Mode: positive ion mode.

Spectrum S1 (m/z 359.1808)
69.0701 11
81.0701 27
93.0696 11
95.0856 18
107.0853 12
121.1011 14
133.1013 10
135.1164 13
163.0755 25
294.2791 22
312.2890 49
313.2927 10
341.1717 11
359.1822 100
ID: Likely formula C19H28O5 ([M+Na]+, ion C19H28NaO5+). Retention time: 4.3 min.
Assigned peaks: 69.0701: C5H9+ | 81.0701: C6H9+ | 93.0696: C7H9+ | 95.0856: C7H11+ | 107.0853: C8H11+ | 121.1011: C9H13+ | 133.1013: C10H13+ | 135.1164: C10H15+ | 163.0755: C10H11O2+ | 341.1717: C19H26NaO4+ | 359.1822: C19H28NaO5+ (precursor)

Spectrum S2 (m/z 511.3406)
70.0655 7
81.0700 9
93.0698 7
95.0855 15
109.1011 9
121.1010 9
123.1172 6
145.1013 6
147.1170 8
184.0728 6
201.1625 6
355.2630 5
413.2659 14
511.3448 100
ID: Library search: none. Formula: undetermined. By mass alone: 147.1170 C11H15+, 145.1013 C11H13+, 123.1172 C9H15+, 121.1010 C9H13+, 109.1011 C8H13+, 95.0855 C7H11+, 93.0698 C7H9+, 81.0700 C6H9+, 70.0655 C4H8N+. Retention time: 4.3 min.

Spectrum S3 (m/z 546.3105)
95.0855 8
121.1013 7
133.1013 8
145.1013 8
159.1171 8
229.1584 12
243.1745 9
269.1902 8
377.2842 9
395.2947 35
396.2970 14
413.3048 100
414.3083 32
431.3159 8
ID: Tentative composition C27H48NO8S+. Retention time: 4.3 min.

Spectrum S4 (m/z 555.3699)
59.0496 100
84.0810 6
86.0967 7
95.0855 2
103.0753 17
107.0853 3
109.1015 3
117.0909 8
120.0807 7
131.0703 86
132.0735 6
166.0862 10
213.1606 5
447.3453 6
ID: Likely formula C27H54O11 ([M+H]+, ion C27H55O11+). Retention time: 4.3 min.
Possible structures for C27H54O11 [M+H]+ (probability): CC(O)COC(C)COC(C)COC(C)COC(C)COC(C)COC(C)COC(C)COCCC(=O)O, p=0.15 | CC(O)COC(C)COC(C)COC(C)C(=O)OC(C)COC(C)COC(C)COC(C)COC(C)CO, p=0.15 | CC(O)COC(C)COC(C)COC(C)COC(C)COC(C)COC(C)COC(C)COC(C)C(=O)O (in silico), p=0.14 | something else, p=0.56
Assigned peaks: 59.0496: C3H7O+ | 103.0753: C5H11O2+ | 117.0909: C6H13O2+ | 131.0703: C6H11O3+

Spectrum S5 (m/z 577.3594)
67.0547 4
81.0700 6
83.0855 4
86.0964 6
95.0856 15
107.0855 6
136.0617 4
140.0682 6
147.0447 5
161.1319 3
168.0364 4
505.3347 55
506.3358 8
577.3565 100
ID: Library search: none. Formula: undetermined. By mass alone: 161.1319 C12H17+, 107.0855 C8H11+, 95.0856 C7H11+, 86.0964 C5H12N+, 83.0855 C6H11+, 81.0700 C6H9+, 67.0547 C5H7+. Retention time: 4.4 min.

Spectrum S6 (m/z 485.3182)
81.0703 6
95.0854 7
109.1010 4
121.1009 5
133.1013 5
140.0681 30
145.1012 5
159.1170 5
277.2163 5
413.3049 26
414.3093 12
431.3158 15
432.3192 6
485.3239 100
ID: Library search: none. Formula: undetermined. By mass alone: 159.1170 C12H15+, 145.1012 C11H13+, 133.1013 C10H13+, 121.1009 C9H13+, 109.1010 C8H13+, 95.0854 C7H11+, 81.0703 C6H9+. Retention time: 4.4 min.

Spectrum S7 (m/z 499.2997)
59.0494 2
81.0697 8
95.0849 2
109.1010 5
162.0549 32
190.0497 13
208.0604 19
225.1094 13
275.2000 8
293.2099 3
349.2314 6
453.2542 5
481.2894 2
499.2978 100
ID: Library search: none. Formula: undetermined. By mass alone: 109.1010 C8H13+, 81.0697 C6H9+, 59.0494 C3H7O+. Retention time: 4.4 min.

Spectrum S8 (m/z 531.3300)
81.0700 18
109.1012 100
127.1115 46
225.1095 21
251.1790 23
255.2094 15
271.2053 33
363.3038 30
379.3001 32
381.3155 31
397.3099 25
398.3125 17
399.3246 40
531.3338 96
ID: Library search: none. Formula: undetermined. By mass alone: 109.1012 C8H13+, 81.0700 C6H9+. Retention time: 4.4 min.

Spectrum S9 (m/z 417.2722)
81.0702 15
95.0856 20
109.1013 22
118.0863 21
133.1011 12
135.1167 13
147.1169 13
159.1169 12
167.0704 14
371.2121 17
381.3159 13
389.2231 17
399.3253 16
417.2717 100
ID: Tentative composition C24H37N2O4+. Another ion of the same compound would help confirm this. Retention time: 4.4 min.
Assigned peaks: 81.0702: C6H9+ | 95.0856: C7H11+ | 109.1013: C8H13+ | 118.0863: C5H12NO2+ | 133.1011: C10H13+ | 135.1167: C10H15+ | 147.1169: C11H15+ | 159.1169: C12H15+ | 167.0704: C9H11O3+ | 417.2717: C24H37N2O4+ (precursor)

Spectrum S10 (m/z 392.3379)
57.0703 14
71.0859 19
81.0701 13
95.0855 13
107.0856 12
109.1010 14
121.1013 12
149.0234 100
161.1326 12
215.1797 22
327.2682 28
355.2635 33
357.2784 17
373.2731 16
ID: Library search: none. Formula: undetermined. By mass alone: 161.1326 C12H17+, 121.1013 C9H13+, 109.1010 C8H13+, 107.0856 C8H11+, 95.0855 C7H11+, 81.0701 C6H9+, 71.0859 C5H11+, 57.0703 C4H9+. Retention time: 4.4 min.

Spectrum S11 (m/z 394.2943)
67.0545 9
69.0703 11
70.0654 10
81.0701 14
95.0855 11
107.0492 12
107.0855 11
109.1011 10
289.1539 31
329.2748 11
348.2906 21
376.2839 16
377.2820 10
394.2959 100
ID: Tentative composition C23H40NO4+. Retention time: 4.4 min.
Assigned peaks: 67.0545: C5H7+ | 69.0703: C5H9+ | 70.0654: C4H8N+ | 81.0701: C6H9+ | 95.0855: C7H11+ | 107.0492: C7H7O+ | 107.0855: C8H11+ | 109.1011: C8H13+ | 348.2906: C22H38NO2+ | 376.2839: C23H38NO3+ | 394.2959: C23H40NO4+ (precursor)

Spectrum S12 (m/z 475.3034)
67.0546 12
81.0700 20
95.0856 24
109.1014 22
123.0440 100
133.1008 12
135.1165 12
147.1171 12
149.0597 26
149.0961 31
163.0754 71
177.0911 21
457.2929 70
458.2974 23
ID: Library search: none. Formula candidates: C28H43O6+ 0.73; C26H44NaO6+ 0.13. Under C28H43O6+: fragment formulas: 457.2929 C28H41O5+, 177.0911 C11H13O2+, 163.0754 C10H11O2+, 149.0961 C10H13O+, 149.0597 C9H9O2+, 147.1171 C11H15+, 135.1165 C10H15+, 133.1008 C10H13+, 123.0440 C7H7O2+, 109.1014 C8H13+, 95.0856 C7H11+, 81.0700 C6H9+, 67.0546 C5H7+. Precursor loses H2O to 457.2929. Retention time: 4.4 min.

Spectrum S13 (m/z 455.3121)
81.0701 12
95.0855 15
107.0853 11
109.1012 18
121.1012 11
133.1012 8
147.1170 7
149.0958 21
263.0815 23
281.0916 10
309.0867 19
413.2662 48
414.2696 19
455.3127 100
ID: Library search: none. Formula: undetermined. Precursor loses C3H6 to 413.2662. By mass alone: 147.1170 C11H15+, 133.1012 C10H13+, 121.1012 C9H13+, 109.1012 C8H13+, 107.0853 C8H11+, 95.0855 C7H11+, 81.0701 C6H9+. Retention time: 4.4 min.

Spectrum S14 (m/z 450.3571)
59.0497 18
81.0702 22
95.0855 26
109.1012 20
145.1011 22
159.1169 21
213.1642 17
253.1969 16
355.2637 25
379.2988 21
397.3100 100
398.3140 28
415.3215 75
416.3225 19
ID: Likely formula C27H44O4 ([M+NH4]+, ion C27H48NO4+). Class: Steroids and steroid derivatives. Retention time: 4.4 min.
Possible structures for C27H44O4 [M+NH4]+ (probability): 3beta,7alpha-Dihydroxy-5-cholestenoate, CC(CCCC(C)C1CCC2C3C(O)C=C4CC(O)CCC4(C)C3CCC12C)C(=O)O, p=0.17 | CC(CCCC(C)C1CCC2C3=CCC4CC(O)CCC4(C)C3CC(O)C21C)C(=O)O (in silico), p=0.03 | something else, p=0.80
Assigned peaks: 59.0497: C3H7O+ | 81.0702: C6H9+ | 95.0855: C7H11+ | 109.1012: C8H13+ | 145.1011: C11H13+ | 159.1169: C12H15+ | 213.1642: C16H21+ | 355.2637: C24H35O2+ | 379.2988: C27H39O+ | 397.3100: C27H41O2+ | 415.3215: C27H43O3+

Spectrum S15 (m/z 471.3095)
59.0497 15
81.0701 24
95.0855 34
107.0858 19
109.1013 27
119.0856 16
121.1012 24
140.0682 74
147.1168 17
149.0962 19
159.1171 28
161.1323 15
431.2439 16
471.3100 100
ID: Likely formula C27H44O5 ([M+Na]+, ion C27H44NaO5+). Class: Steroids and steroid derivatives. Another ion of the same compound would help confirm this. Retention time: 4.4 min.
Assigned peaks: 59.0497: C3H7O+ | 81.0701: C6H9+ | 95.0855: C7H11+ | 107.0858: C8H11+ | 109.1013: C8H13+ | 119.0856: C9H11+ | 121.1012: C9H13+ | 147.1168: C11H15+ | 149.0962: C10H13O+ | 159.1171: C12H15+ | 161.1323: C12H17+ | 471.3100: C27H44NaO5+ (precursor)

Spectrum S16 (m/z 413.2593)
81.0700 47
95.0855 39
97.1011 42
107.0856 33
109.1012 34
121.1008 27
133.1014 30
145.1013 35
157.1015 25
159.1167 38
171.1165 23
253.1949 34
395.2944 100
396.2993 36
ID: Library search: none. Formula: undetermined. By mass alone: 171.1165 C13H15+, 159.1167 C12H15+, 157.1015 C12H13+, 145.1013 C11H13+, 133.1014 C10H13+, 121.1008 C9H13+, 109.1012 C8H13+, 107.0856 C8H11+, 97.1011 C7H13+, 95.0855 C7H11+, 81.0700 C6H9+. Retention time: 4.4 min.

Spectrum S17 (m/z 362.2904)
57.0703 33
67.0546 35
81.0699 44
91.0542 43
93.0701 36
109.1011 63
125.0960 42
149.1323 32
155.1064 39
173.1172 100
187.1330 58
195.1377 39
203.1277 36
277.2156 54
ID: Likely formula C19H36O5 ([M+NH4]+, ion C19H40NO5+). Class: Fatty Acyls. Retention time: 4.4 min.
Assigned peaks: 57.0703: C4H9+ | 67.0546: C5H7+ | 81.0699: C6H9+ | 91.0542: C7H7+ | 93.0701: C7H9+ | 109.1011: C8H13+ | 125.0960: C8H13O+ | 149.1323: C11H17+ | 155.1064: C9H15O2+ | 173.1172: C9H17O3+ | 187.1330: C10H19O3+ | 195.1377: C12H19O2+ | 203.1277: C10H19O4+ | 277.2156: C18H29O2+

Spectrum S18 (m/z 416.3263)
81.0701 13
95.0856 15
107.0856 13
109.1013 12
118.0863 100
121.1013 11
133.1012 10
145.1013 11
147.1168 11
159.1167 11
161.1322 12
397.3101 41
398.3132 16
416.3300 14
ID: Tentative composition C27H43O3+. The selected precursor is its M+1 isotope peak. Retention time: 4.5 min.

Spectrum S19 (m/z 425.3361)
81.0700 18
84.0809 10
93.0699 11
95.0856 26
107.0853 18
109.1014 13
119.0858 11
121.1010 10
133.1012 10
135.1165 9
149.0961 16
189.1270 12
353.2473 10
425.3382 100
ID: Tentative composition C24H45N2O4+. Another ion of the same compound would help confirm this. Retention time: 4.5 min.
Assigned peaks: 81.0700: C6H9+ | 84.0809: C5H10N+ | 93.0699: C7H9+ | 95.0856: C7H11+ | 107.0853: C8H11+ | 109.1014: C8H13+ | 119.0858: C9H11+ | 121.1010: C9H13+ | 133.1012: C10H13+ | 135.1165: C10H15+ | 149.0961: C10H13O+ | 189.1270: C13H17O+ | 425.3382: C24H45N2O4+ (precursor)

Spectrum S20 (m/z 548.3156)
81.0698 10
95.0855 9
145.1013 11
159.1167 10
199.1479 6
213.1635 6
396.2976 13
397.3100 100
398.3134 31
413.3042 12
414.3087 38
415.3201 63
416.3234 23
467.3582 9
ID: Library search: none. Formula: undetermined. By mass alone: 159.1167 C12H15+, 145.1013 C11H13+, 95.0855 C7H11+, 81.0698 C6H9+. Retention time: 4.5 min.

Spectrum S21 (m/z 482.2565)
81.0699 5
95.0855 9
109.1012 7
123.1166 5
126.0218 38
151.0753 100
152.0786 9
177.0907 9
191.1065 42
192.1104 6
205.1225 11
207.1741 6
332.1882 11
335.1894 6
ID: Likely formula C25H39NO6S ([M+H]+, ion C25H40NO6S+). Retention time: 4.5 min.
Possible structures for C25H39NO6S [M+H]+ (probability): CC(=CCCC1(C)CCc2cc(O)c(C)c(C)c2O1)CCCC(C)C(=O)NCCS(=O)(=O)O (in silico), p=0.16 | something else, p=0.84
Assigned peaks: 81.0699: C6H9+ | 95.0855: C7H11+ | 109.1012: C8H13+ | 123.1166: C9H15+ | 126.0218: C2H8NO3S+ | 151.0753: C9H11O2+ | 177.0907: C11H13O2+ | 191.1065: C12H15O2+ | 205.1225: C13H17O2+ | 207.1741: C14H23O+ | 332.1882: C16H30NO4S+ | 335.1894: C16H31O5S+

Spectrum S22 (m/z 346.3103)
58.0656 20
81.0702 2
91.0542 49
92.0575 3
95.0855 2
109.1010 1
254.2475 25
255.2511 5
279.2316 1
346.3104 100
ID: [M]+ of C23H40NO; a weak lead is CC(=O)CCCCCCCCCCCC[N+](C)(C)Cc1ccccc1 or something close to it. Class: Benzene and substituted derivatives. Retention time: 4.5 min.
Possible structures for C23H40NO [M]+ (probability): CC(=O)CCCCCCCCCCCC[N+](C)(C)Cc1ccccc1, p=0.61 | something else, p=0.39
Assigned peaks: 58.0656: C3H8N+ | 91.0542: C7H7+ | 254.2475: C16H32NO+ | 346.3104: C23H40NO+ (precursor)

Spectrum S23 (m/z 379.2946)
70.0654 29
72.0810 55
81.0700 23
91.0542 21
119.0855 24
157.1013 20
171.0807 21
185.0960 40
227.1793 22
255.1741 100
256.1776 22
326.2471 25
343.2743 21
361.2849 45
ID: Likely formula C22H38N2O3 ([M+H]+, ion C22H39N2O3+). Retention time: 4.5 min.
Assigned peaks: 70.0654: C4H8N+ | 72.0810: C4H10N+ | 81.0700: C6H9+ | 91.0542: C7H7+ | 119.0855: C9H11+ | 157.1013: C12H13+ | 171.0807: C12H11O+ | 185.0960: C13H13O+ | 326.2471: C22H32NO+ | 343.2743: C22H35N2O+ | 361.2849: C22H37N2O2+

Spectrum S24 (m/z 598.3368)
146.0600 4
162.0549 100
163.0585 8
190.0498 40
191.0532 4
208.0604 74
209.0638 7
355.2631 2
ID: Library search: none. Formula candidates: C31H52NO8S+ 0.10. Retention time: 4.5 min.

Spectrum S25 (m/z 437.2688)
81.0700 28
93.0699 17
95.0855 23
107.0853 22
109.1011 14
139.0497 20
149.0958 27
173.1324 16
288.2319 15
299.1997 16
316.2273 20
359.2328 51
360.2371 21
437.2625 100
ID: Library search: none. Formula: undetermined. By mass alone: 173.1324 C13H17+, 139.0497 C6H7N2O2+, 109.1011 C8H13+, 107.0853 C8H11+, 95.0855 C7H11+, 93.0699 C7H9+, 81.0700 C6H9+. Retention time: 4.5 min.

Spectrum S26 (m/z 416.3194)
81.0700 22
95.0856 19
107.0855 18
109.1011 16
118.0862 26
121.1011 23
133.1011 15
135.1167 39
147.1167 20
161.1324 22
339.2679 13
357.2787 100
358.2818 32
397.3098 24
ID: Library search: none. Formula: undetermined. By mass alone: 161.1324 C12H17+, 147.1167 C11H15+, 135.1167 C10H15+, 133.1011 C10H13+, 121.1011 C9H13+, 118.0862 C5H12NO2+, 109.1011 C8H13+, 107.0855 C8H11+, 95.0856 C7H11+, 81.0700 C6H9+. Retention time: 4.5 min.

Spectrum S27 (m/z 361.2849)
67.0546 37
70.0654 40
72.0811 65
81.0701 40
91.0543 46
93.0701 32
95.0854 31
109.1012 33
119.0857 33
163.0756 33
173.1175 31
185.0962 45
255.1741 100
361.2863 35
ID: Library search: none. Formula candidates: C22H37N2O2+ 0.85. Top candidate: [M+H]+ of C22H36N2O2. Under C22H37N2O2+: peaks explained: 185.0962 C13H13O+, 163.0756 C10H11O2+, 119.0857 C9H11+, 109.1012 C8H13+, 95.0854 C7H11+, 93.0701 C7H9+, 91.0543 C7H7+, 81.0701 C6H9+, 72.0811 C4H10N+, 70.0654 C4H8N+, 67.0546 C5H7+. Retention time: 4.5 min.

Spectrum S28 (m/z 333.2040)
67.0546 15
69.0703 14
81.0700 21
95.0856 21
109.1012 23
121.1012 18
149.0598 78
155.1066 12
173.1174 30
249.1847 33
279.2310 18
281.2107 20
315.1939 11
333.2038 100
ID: Likely formula C18H30O4 ([M+Na]+, ion C18H30NaO4+). Retention time: 4.5 min.
Assigned peaks: 67.0546: C5H7+ | 69.0703: C5H9+ | 81.0700: C6H9+ | 95.0856: C7H11+ | 109.1012: C8H13+ | 121.1012: C9H13+ | 149.0598: C9H9O2+ | 155.1066: C9H15O2+ | 173.1174: C9H17O3+ | 249.1847: C16H25O2+ | 315.1939: C18H28NaO3+ | 333.2038: C18H30NaO4+ (precursor)

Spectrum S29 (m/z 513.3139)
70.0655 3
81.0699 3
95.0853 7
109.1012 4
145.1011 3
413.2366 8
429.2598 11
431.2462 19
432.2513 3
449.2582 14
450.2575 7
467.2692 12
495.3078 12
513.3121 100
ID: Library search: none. Formula: undetermined. By mass alone: 145.1011 C11H13+, 109.1012 C8H13+, 95.0853 C7H11+, 81.0699 C6H9+, 70.0655 C4H8N+. Retention time: 4.6 min.

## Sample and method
Species: Mus musculus
Acquired on: Q Exactive
Strain: C57BL/6N
Method: C18 UHPLC, Q Exactive, positive mode
Material: feces
Dataset: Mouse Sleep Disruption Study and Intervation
Keywords: Sleep Disruption
